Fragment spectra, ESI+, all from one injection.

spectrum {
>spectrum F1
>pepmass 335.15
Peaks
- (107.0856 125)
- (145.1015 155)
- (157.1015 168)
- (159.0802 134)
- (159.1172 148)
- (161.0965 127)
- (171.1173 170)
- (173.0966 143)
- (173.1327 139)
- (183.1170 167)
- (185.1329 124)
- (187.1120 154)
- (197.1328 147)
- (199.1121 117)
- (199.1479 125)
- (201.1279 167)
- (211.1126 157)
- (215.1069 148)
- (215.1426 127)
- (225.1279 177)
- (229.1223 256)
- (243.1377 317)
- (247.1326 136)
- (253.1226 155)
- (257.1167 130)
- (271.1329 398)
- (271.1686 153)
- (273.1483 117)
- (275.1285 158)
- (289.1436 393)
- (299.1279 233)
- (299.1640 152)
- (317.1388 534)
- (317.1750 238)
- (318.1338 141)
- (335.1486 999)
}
By mass alone: 173.1327 C13H17+, 171.1173 C13H15+, 159.1172 C12H15+, 159.0802 C11H11O+, 107.0856 C8H11+. Observed at 327 s.

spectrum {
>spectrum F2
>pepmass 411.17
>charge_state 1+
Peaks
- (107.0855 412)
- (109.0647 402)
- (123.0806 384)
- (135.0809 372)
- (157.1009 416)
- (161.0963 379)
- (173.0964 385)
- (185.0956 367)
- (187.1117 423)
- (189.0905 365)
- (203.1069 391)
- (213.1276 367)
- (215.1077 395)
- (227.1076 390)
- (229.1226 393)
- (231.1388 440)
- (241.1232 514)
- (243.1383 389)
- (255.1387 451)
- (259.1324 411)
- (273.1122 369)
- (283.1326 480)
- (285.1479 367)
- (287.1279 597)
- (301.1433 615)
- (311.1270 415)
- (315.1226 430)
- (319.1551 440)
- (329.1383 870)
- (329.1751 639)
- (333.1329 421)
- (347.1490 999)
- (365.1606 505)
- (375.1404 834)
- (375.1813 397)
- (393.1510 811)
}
Probably not a sample metabolite as such: calcium adduct ion, CaC16H34NO6Cl+. A better scan would help confirm this. Observed at 329 s.

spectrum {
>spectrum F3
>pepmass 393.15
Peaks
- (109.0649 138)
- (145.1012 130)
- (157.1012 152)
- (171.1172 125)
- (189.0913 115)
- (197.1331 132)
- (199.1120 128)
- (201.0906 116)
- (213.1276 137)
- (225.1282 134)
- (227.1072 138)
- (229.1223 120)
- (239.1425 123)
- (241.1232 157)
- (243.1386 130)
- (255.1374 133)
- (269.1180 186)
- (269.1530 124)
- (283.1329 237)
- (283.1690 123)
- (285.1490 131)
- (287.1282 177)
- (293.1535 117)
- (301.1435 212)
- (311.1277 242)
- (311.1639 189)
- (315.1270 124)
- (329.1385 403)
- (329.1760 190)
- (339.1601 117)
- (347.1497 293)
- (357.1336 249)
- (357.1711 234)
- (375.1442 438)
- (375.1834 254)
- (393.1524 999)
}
Probably not a sample metabolite as such: calcium adduct ion, CaC15H31NO6S+. Observed at 331 s.

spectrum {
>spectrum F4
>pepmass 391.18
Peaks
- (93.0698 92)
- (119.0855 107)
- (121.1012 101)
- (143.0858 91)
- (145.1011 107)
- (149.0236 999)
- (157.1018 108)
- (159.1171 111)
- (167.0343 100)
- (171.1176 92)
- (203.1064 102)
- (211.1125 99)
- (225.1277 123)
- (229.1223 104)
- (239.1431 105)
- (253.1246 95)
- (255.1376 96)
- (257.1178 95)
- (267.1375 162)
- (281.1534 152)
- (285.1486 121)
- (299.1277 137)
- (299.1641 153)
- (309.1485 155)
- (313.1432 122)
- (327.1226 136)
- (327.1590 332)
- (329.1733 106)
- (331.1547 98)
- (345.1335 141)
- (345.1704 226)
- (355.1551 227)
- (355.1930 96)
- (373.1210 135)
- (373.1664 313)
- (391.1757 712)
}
By mass alone: 171.1176 C13H15+, 159.1171 C12H15+, 143.0858 C11H11+, 121.1012 C9H13+, 119.0855 C9H11+, 93.0698 C7H9+. Observed at 332 s.

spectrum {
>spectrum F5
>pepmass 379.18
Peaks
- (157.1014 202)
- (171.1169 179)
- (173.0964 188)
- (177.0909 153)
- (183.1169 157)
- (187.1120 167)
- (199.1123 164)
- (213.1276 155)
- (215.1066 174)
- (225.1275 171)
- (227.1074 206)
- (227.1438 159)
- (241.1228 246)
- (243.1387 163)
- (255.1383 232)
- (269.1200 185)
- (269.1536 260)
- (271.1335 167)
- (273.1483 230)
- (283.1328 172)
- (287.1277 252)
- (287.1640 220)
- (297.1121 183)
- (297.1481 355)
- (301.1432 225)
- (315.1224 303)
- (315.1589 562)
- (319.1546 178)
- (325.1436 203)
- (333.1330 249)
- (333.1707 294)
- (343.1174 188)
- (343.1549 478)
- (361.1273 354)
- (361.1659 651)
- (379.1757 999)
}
Probably not a sample metabolite as such: calcium adduct ion, CaC16H34NO4Cl+. Observed at 332 s.

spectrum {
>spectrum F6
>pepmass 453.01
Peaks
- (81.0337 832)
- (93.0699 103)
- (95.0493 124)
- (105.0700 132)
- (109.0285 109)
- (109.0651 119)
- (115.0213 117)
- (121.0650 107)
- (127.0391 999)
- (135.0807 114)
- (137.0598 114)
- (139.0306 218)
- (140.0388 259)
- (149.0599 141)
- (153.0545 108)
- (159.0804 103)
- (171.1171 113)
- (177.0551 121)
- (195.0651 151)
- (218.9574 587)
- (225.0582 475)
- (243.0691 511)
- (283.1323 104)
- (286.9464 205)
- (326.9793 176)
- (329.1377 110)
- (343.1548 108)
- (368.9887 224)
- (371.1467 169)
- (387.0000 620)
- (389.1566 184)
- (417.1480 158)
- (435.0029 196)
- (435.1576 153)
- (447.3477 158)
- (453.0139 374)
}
By mass alone: 171.1171 C13H15+, 153.0545 C8H9O3+, 137.0598 C8H9O2+, 135.0807 C9H11O+, 127.0391 C6H7O3+, 121.0650 C8H9O+, 109.0651 C7H9O+, 109.0285 C6H5O2+, 105.0700 C8H9+, 95.0493 C6H7O+, 93.0699 C7H9+, 81.0337 C5H5O+. Observed at 334 s.

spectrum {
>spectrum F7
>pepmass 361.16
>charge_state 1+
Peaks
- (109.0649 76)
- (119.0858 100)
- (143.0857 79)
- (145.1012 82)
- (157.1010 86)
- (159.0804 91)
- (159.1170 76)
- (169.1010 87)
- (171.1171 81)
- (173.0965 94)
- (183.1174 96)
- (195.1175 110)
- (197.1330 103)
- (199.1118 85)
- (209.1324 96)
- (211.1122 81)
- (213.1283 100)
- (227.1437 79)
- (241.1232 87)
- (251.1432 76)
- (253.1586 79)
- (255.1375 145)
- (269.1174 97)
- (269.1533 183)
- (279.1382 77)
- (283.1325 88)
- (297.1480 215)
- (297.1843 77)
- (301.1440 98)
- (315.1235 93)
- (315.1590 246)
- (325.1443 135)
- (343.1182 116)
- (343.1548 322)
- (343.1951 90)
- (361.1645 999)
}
By mass alone: 171.1171 C13H15+, 169.1010 C13H13+, 159.1170 C12H15+, 143.0857 C11H11+, 119.0858 C9H11+, 109.0649 C7H9O+. Observed at 335 s.

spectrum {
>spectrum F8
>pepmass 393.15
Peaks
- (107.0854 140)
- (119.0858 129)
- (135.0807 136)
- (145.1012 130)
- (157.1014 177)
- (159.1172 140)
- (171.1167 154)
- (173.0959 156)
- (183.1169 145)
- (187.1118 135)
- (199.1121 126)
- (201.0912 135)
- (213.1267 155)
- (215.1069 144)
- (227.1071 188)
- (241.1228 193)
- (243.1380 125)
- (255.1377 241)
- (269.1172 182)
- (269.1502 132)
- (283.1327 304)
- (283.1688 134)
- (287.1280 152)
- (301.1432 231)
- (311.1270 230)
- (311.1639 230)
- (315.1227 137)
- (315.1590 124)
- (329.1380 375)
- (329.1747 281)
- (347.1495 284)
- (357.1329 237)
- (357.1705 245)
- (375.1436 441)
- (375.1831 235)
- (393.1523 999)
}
Probably not a sample metabolite as such: calcium adduct ion, CaC15H31NO6S+. Observed at 337 s.

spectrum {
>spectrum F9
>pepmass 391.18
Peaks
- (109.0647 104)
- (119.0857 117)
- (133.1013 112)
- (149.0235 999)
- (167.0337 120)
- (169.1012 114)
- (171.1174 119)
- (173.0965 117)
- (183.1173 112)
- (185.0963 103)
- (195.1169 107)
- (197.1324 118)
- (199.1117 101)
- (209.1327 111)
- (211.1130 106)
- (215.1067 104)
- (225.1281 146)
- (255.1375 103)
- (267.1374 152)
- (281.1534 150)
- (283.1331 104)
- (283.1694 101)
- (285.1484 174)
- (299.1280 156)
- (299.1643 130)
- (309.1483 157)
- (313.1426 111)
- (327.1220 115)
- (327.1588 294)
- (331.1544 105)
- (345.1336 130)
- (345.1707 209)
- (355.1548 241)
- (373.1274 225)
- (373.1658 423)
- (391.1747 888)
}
By mass alone: 171.1174 C13H15+, 169.1012 C13H13+, 119.0857 C9H11+, 109.0647 C7H9O+. Observed at 337 s.

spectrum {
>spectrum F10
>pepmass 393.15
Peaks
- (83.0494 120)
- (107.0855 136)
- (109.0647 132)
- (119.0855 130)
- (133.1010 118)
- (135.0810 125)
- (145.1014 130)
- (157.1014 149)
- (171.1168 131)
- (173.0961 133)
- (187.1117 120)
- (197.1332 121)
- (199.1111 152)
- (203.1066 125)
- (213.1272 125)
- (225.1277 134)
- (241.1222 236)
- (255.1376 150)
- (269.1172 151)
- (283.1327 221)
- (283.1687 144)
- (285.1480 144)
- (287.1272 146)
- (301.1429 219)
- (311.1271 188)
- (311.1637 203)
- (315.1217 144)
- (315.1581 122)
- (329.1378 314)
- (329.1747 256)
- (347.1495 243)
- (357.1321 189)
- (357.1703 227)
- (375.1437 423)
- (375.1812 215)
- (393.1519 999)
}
Probably not a sample metabolite as such: calcium adduct ion, CaC15H31NO6S+. Observed at 343 s.

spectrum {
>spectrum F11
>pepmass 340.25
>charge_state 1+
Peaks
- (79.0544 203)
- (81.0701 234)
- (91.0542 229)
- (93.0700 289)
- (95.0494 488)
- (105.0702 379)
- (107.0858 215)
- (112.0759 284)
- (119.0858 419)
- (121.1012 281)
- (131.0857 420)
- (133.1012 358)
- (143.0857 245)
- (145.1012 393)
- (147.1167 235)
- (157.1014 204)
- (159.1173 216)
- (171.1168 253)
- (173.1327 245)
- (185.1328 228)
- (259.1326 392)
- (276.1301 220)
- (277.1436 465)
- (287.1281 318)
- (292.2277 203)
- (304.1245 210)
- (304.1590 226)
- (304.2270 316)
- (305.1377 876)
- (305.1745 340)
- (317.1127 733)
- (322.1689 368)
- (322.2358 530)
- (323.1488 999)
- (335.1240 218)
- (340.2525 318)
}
By mass alone: 147.1167 C11H15+, 131.0857 C10H11+, 121.1012 C9H13+, 119.0858 C9H11+, 112.0759 C6H10NO+, 107.0858 C8H11+, 105.0702 C8H9+, 95.0494 C6H7O+, 93.0700 C7H9+, 91.0542 C7H7+, 81.0701 C6H9+, 79.0544 C6H7+. Commonly read as 91.0542 (benzyl or tropylium), though other structures fit. Observed at 347 s.

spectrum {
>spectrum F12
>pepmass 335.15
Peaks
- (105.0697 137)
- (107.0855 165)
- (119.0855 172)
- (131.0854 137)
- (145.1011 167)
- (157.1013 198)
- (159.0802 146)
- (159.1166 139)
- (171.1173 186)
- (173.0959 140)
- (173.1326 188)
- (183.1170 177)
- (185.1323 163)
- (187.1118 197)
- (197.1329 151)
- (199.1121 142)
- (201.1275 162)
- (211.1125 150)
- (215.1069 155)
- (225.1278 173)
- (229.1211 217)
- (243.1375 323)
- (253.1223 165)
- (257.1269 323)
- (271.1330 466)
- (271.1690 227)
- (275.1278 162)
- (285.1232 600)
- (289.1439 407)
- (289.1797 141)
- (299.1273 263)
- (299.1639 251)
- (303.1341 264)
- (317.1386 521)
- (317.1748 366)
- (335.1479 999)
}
By mass alone: 173.1326 C13H17+, 171.1173 C13H15+, 159.1166 C12H15+, 159.0802 C11H11O+, 131.0854 C10H11+, 119.0855 C9H11+, 107.0855 C8H11+, 105.0697 C8H9+. Observed at 351 s.

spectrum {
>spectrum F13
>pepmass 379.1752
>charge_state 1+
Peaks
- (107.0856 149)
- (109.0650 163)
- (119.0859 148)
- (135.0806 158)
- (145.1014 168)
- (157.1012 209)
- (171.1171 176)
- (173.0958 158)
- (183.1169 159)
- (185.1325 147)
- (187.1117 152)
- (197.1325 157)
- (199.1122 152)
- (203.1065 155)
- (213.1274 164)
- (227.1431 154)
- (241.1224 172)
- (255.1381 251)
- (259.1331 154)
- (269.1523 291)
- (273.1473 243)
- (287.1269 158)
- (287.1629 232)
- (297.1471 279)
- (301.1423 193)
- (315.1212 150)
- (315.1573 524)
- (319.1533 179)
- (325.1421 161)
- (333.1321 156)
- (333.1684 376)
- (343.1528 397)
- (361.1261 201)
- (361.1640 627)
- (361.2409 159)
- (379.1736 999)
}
By mass alone: 173.0958 C12H13O+, 171.1171 C13H15+, 135.0806 C9H11O+, 119.0859 C9H11+, 109.0650 C7H9O+, 107.0856 C8H11+. Observed at 357 s.

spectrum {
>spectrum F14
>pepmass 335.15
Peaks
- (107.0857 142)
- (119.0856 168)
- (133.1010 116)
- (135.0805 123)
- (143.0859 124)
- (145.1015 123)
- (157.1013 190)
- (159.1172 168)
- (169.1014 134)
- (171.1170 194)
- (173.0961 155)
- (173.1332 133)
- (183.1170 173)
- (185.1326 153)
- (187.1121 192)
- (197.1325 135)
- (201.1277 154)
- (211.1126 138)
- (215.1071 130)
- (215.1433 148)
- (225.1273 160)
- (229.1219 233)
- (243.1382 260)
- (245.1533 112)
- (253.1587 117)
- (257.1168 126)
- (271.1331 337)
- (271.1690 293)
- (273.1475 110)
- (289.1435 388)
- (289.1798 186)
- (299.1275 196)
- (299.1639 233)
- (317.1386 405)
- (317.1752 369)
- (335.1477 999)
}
By mass alone: 173.1332 C13H17+, 171.1170 C13H15+, 169.1014 C13H13+, 159.1172 C12H15+, 143.0859 C11H11+, 135.0805 C9H11O+, 119.0856 C9H11+, 107.0857 C8H11+. Observed at 358 s.

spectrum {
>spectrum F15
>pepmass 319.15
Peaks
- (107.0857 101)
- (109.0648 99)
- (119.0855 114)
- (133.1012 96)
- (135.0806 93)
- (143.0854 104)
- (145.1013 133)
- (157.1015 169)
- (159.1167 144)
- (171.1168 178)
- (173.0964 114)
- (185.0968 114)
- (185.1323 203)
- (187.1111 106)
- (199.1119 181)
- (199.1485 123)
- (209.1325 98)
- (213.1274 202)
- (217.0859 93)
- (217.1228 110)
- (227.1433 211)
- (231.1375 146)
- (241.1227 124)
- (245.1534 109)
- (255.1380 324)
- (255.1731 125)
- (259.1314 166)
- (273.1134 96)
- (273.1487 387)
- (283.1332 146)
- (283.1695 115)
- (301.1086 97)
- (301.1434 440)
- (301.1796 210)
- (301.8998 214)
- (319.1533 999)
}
By mass alone: 159.1167 C12H15+, 143.0854 C11H11+, 135.0806 C9H11O+, 119.0855 C9H11+, 109.0648 C7H9O+, 107.0857 C8H11+. Observed at 359 s.

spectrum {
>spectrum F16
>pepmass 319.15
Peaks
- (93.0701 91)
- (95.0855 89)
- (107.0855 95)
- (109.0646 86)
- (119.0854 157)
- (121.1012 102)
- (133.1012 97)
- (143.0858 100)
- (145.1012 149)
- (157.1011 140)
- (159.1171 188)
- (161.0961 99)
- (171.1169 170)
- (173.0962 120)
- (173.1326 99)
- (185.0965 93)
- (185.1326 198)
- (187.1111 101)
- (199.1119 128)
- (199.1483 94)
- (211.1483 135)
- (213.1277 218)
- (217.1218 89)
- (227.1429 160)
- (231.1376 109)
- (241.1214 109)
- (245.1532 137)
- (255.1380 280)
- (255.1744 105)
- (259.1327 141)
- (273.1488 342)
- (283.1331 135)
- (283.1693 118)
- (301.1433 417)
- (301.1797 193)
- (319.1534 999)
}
By mass alone: 173.1326 C13H17+, 159.1171 C12H15+, 143.0858 C11H11+, 121.1012 C9H13+, 119.0854 C9H11+, 109.0646 C7H9O+, 107.0855 C8H11+, 95.0855 C7H11+, 93.0701 C7H9+. Observed at 366 s.

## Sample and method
Source given for the study: environmental samples
Acquired on: Q Exactive
Material: seawater dissolved organic matter
Method: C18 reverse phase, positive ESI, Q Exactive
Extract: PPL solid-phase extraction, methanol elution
Latitude and longitude as deposited: 34.85 N, 121.47 W
Study: Marine Environmental Metabolomics CCE 2017
Tags: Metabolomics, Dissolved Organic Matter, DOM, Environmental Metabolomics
